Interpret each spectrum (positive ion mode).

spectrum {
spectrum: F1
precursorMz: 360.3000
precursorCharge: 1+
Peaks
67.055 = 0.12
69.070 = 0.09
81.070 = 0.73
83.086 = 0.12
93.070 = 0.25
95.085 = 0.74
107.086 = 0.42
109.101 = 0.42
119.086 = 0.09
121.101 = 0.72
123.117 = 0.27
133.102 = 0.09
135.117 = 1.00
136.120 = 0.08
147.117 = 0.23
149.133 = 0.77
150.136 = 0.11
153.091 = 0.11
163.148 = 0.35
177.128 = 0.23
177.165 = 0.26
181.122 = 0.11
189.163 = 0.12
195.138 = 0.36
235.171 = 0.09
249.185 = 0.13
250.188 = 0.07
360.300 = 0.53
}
Low-mass fragments fit 163.148 C12H19+, 149.133 C11H17+, 147.117 C11H15+, 135.117 C10H15+, 133.102 C10H13+, 123.117 C9H15+, 121.101 C9H13+, 119.086 C9H11+, 109.101 C8H13+, 107.086 C8H11+, 95.085 C7H11+, 93.070 C7H9+, 83.086 C6H11+, 81.070 C6H9+, 69.070 C5H9+, 67.055 C5H7+. Formula candidates: C22H38N3O+ (89% of fragment height). RT 6.6 min.

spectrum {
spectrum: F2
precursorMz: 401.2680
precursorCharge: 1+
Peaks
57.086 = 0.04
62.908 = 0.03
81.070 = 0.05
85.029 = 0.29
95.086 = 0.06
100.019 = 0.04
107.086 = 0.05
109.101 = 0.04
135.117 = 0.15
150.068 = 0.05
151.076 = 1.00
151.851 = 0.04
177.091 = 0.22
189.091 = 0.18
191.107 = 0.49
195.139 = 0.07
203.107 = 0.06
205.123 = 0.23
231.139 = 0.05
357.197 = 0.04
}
Tentatively 11'-carboxy-gamma-tocotrienol, CC(=CCCC1(C)CCc2cc(O)c(C)c(C)c2O1)CCC=C(C)CCC(=O)O (C25H36O4, [M+H]+). RT 6.7 min.
Candidates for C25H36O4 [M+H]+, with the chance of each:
- 11'-carboxy-gamma-tocotrienol, CC(=CCCC1(C)CCc2cc(O)c(C)c(C)c2O1)CCC=C(C)CCC(=O)O 0.50
- CCCOC(=O)C(C)=CCCC(C)=CCCC1(C)CCc2cc(O)cc(C)c2O1 0.08
- something else 0.42
Peaks:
- m/z 81.070 C6H9+
- m/z 85.029 C4H5O2+
- m/z 95.086 C7H11+
- m/z 107.086 C8H11+
- m/z 109.101 C8H13+
- m/z 135.117 C10H15+
- m/z 151.076 C9H11O2+
- m/z 177.091 C11H13O2+
- m/z 189.091 C12H13O2+
- m/z 191.107 C12H15O2+
- m/z 195.139 C12H19O2+
- m/z 203.107 C13H15O2+
- m/z 205.123 C13H17O2+

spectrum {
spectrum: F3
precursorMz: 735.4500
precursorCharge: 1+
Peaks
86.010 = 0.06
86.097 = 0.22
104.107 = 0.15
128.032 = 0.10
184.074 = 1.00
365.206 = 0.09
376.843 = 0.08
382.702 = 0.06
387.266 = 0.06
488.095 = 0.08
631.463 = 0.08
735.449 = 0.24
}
Low-mass fragments fit 104.107 C5H14NO+, 86.097 C5H12N+. RT 6.8 min.

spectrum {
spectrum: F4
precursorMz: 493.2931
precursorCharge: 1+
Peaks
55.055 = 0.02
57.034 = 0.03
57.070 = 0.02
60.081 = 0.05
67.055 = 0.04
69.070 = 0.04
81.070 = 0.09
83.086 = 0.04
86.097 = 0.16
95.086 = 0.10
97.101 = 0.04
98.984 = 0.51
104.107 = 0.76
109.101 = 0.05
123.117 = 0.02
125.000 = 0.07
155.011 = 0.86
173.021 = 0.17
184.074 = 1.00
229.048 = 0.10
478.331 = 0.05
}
Low-mass fragments fit 109.101 C8H13+, 104.107 C5H14NO+, 95.086 C7H11+, 86.097 C5H12N+, 81.070 C6H9+. RT 7.1 min.

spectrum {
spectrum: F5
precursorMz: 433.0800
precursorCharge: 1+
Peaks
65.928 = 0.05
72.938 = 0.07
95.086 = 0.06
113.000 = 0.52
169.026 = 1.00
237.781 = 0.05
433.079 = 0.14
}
Low-mass fragments fit 95.086 C7H11+. Formula candidates: C11H22NaO16+ (74% of fragment height). RT 7.4 min.

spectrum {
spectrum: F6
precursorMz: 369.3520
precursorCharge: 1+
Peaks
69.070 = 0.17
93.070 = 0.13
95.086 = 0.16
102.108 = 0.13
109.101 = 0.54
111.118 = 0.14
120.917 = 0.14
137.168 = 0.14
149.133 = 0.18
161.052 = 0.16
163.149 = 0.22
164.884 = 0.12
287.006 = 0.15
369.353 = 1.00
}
The ion is C27H45+. This scan alone may not settle the call. RT 8.0 min.
Candidates, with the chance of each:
- Cholestan-3-One, CC(C)CCCC(C)C1CCC2C3CCC4CC(=O)CCC4(C)C3CCC12C as [M+H-H2O]+ 0.16
- 5-beta-cholestan-3-beta,6-beta-diol, CC(C)CCCC(C)C1CCC2C3CC(O)C4CC(O)CCC4(C)C3CCC12C as [M+H-2H2O]+ 0.06
- 5beta-cholestane-3alpha,7alpha-diol, CC(C)CCCC(C)C1CCC2C3C(O)CC4CC(O)CCC4(C)C3CCC12C as [M+H-2H2O]+ 0.06
- 5alpha-Hydroxycholesterol, CC(C)CCCC(C)C1CCC2C3CCC4(O)CC(O)CCC4(C)C3CCC12C as [M+H-2H2O]+ 0.05
- CC(C)CCCC(C)C1CCC2C3CCC4CC(O)CC(O)C4(C)C3CCC12C as [M+H-2H2O]+ 0.05
- something else 0.62
Peaks:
- m/z 69.070 C5H9+
- m/z 93.070 C7H9+
- m/z 95.086 C7H11+
- m/z 109.101 C8H13+
- m/z 149.133 C11H17+
- m/z 163.149 C12H19+
- m/z 369.353 precursor

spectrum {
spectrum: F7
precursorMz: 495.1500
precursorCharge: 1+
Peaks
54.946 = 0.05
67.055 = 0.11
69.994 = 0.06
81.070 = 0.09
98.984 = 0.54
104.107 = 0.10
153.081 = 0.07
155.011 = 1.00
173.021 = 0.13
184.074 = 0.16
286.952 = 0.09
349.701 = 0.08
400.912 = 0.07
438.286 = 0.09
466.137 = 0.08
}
Low-mass fragments fit 104.107 C5H14NO+, 81.070 C6H9+, 67.055 C5H7+. RT 8.1 min.

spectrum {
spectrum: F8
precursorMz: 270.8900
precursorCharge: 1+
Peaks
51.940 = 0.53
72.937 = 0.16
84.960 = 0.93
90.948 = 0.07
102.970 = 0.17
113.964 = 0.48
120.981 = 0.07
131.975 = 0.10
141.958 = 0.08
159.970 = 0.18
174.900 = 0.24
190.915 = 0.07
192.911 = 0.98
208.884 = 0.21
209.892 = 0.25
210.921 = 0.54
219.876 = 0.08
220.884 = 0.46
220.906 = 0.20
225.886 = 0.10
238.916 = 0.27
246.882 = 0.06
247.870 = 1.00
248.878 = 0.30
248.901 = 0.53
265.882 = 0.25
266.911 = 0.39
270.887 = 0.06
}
Likely inorganic or metal-containing ion. RT 11.9 min.

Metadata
Sample origin: Mus musculus
Instrument: Q Exactive
Extract: methanol-water (1:1)
Method: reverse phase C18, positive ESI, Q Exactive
Data set: ABX 3D Mouse Plates 1-16
